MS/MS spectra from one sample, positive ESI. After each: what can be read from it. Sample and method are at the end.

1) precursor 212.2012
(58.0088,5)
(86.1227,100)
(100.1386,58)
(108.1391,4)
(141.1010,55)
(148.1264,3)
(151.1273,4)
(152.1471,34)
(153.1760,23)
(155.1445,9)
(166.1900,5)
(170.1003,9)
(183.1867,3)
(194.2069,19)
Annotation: Best ion formula, uncertain: C13H26NO+. Much of the strong signal is not assigned to this ion. Retention 1789 s.

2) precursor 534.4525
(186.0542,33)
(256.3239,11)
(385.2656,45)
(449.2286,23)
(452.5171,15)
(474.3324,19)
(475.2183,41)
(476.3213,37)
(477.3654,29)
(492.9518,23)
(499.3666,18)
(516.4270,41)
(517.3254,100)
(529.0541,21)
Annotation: Best ion formula, uncertain: C33H60NO4+. A better scan would help confirm this. Retention 1729 s.

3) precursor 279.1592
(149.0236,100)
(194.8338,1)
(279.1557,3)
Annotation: Likely formula C16H22O4 ([M+H]+, ion C16H23O4+). Likely class: Benzene and substituted derivatives. A better scan would help confirm this. Retention 1799 s.
Chance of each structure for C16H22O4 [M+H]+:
  0.30 Diisobutyl phthalate, CC(C)COC(=O)c1ccccc1C(=O)OCC(C)C
  0.05 Dibutyl phthalate, CCCCOC(=O)c1ccccc1C(=O)OCCCC
  0.05 Octyl hydrogen phthalate, CCCCCCCCOC(=O)c1ccccc1C(=O)O
  0.60 other
Peaks:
  149.0236 = C8H5O3+

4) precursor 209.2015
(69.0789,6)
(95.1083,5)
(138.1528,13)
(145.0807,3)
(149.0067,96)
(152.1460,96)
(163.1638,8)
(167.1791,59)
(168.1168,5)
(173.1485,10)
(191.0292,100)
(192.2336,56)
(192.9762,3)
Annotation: Reads as siloxane background ion. A better scan would help confirm this. Retention 1807 s.

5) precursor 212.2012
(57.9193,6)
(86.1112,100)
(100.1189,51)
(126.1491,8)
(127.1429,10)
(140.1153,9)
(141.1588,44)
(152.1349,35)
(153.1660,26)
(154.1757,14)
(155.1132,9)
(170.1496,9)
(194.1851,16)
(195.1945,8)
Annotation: Best ion formula, uncertain: C13H26NO+. Much of the strong signal is not assigned to this ion. Retention 1777 s.

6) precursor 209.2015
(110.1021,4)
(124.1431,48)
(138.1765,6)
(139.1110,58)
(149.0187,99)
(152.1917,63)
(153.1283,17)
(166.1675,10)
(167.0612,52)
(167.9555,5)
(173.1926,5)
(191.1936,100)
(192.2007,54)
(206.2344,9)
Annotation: Ion formula C13H25N2+; adduct and structure open. A better scan would help confirm this. Retention 1773 s.

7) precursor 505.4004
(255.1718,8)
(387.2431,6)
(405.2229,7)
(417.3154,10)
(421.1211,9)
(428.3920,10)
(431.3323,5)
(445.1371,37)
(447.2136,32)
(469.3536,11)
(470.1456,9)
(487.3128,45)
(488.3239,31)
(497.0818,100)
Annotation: Best ion formula, uncertain: C30H53N2O4+. A better scan would help confirm this. Much of the strong signal is not assigned to this ion. Retention 1783 s.

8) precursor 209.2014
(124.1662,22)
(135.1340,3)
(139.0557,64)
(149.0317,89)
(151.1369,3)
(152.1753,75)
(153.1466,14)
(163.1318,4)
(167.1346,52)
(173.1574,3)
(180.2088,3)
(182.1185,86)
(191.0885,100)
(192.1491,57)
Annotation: Ion formula C13H25N2+; adduct and structure open. A better scan would help confirm this. Much of the strong signal is not assigned to this ion. Retention 1796 s.

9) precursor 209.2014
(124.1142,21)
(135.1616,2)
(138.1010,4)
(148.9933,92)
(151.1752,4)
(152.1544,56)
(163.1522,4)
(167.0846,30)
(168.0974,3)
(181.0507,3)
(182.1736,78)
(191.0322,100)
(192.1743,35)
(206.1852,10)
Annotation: Best ion formula, uncertain: C13H25N2+. Retention 1750 s.

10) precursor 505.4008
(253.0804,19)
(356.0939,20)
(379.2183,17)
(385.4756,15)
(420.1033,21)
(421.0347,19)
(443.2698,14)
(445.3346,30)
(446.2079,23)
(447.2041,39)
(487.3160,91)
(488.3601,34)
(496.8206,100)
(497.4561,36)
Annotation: Best ion formula, uncertain: C30H53N2O4+. A better scan would help confirm this. Retention 1723 s.

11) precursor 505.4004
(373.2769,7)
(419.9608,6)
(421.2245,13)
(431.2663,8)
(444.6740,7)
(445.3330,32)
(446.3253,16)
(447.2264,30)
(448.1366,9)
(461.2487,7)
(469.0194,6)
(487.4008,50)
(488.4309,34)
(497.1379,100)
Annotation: Best ion formula, uncertain: C30H53N2O4+. A better scan would help confirm this. Much of the strong signal is not assigned to this ion. Retention 1794 s.

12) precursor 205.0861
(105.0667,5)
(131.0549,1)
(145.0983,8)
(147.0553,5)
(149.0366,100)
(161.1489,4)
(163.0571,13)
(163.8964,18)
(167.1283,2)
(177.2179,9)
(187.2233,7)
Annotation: Ion formula C12H13O3+; adduct and structure open. A better scan would help confirm this. Much of the strong signal is not assigned to this ion. Retention 1774 s.

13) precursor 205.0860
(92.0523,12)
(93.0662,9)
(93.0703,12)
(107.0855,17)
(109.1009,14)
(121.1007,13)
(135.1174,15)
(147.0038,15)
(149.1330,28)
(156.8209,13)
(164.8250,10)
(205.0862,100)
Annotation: Ion formula C12H13O3+; adduct and structure open. A better scan would help confirm this. Retention 1732 s.

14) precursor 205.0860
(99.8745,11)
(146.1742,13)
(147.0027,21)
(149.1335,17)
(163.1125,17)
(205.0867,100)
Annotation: Best ion formula, uncertain: C12H13O3+. Retention 1720 s.

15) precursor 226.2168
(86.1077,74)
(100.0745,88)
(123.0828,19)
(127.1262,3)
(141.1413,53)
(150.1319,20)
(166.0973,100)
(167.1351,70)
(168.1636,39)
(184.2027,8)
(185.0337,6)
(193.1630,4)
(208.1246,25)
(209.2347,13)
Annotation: Best ion formula, uncertain: C14H28NO+. A better scan would help confirm this. Retention 1786 s.

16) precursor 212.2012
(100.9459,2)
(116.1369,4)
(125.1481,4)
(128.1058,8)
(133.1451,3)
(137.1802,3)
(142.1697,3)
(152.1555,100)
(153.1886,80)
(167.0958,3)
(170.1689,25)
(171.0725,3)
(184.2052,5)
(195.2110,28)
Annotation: Ion formula C13H26NO+; adduct and structure open. Retention 1728 s.

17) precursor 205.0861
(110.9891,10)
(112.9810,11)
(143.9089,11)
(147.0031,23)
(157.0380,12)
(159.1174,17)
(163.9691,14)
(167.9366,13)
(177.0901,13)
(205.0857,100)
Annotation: Best ion formula, uncertain: C12H13O3+. A better scan would help confirm this. Retention 1762 s.

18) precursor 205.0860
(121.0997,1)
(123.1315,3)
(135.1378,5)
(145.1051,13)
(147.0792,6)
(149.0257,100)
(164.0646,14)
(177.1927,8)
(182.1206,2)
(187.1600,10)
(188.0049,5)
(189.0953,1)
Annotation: Best ion formula, uncertain: C12H13O3+. Much of the strong signal is not assigned to this ion. Retention 1752 s.

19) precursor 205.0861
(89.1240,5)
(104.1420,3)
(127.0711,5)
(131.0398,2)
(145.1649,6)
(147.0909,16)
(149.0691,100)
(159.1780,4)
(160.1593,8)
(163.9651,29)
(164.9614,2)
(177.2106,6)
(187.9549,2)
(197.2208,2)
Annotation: Best ion formula, uncertain: C12H13O3+. A better scan would help confirm this. Much of the strong signal is not assigned to this ion. Retention 1797 s.

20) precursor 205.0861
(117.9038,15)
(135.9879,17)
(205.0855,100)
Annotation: Best ion formula, uncertain: C12H13O3+. A better scan would help confirm this. Retention 1774 s.

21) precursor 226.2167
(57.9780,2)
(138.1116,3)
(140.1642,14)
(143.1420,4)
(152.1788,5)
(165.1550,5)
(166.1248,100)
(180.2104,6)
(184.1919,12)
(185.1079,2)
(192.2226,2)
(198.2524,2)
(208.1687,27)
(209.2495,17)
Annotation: Best ion formula, uncertain: C14H28NO+. A better scan would help confirm this. Retention 1732 s.

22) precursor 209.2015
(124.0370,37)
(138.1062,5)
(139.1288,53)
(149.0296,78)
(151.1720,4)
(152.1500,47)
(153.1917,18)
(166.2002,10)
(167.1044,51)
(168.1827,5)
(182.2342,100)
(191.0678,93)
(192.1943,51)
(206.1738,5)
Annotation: Ion formula C13H25N2+; adduct and structure open. A better scan would help confirm this. Retention 1784 s.

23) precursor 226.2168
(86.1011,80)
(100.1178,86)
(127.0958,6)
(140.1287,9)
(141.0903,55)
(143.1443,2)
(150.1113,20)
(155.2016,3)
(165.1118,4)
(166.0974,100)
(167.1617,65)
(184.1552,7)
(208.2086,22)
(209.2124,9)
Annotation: Best ion formula, uncertain: C14H28NO+. A better scan would help confirm this. Much of the strong signal is not assigned to this ion. Retention 1762 s.

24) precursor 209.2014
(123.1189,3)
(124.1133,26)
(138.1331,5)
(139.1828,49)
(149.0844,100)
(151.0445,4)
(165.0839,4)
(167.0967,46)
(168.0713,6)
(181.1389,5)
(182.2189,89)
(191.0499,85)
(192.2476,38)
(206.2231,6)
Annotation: Ion formula C13H25N2+; adduct and structure open. A better scan would help confirm this. Retention 1742 s.

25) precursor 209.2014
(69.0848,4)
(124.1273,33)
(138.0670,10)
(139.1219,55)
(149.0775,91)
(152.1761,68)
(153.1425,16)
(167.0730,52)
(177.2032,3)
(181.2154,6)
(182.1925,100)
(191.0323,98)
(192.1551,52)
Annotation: Ion formula C13H25N2+; adduct and structure open. A better scan would help confirm this. Retention 1719 s.

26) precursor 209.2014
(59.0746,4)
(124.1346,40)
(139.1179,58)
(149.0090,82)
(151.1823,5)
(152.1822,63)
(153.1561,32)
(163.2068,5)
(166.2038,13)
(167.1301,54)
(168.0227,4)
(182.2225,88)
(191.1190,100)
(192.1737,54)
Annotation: Ion formula C13H25N2+; adduct and structure open. A better scan would help confirm this. Retention 1731 s.

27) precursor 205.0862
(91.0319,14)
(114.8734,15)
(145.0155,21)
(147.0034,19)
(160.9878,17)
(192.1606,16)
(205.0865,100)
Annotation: Best ion formula, uncertain: C12H13O3+. A better scan would help confirm this. Retention 1785 s.

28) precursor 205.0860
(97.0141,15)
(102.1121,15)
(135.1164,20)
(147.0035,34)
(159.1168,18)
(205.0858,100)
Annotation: Best ion formula, uncertain: C12H13O3+. A better scan would help confirm this. Retention 1751 s.

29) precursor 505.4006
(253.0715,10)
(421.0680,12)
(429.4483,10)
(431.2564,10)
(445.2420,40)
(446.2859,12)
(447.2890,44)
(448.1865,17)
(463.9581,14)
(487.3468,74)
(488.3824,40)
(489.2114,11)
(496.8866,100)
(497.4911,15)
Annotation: Best ion formula, uncertain: C30H53N2O4+. A better scan would help confirm this. Much of the strong signal is not assigned to this ion. Retention 1760 s.

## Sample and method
Source: Homo sapiens
Mass spectrometer: LTQ Velos ETD
Preparation in this study: Modified Folch (MPLEx) extraction of 200 µL CSF; lipids reconstituted in methanol, CSH C18 UPLC, Velos-ETD Orbitrap, positive mode, HCD and CID fragmentation.
Material: cerebrospinal fluid
Method: lipidomics LC-MS/MS positive mode
Clinical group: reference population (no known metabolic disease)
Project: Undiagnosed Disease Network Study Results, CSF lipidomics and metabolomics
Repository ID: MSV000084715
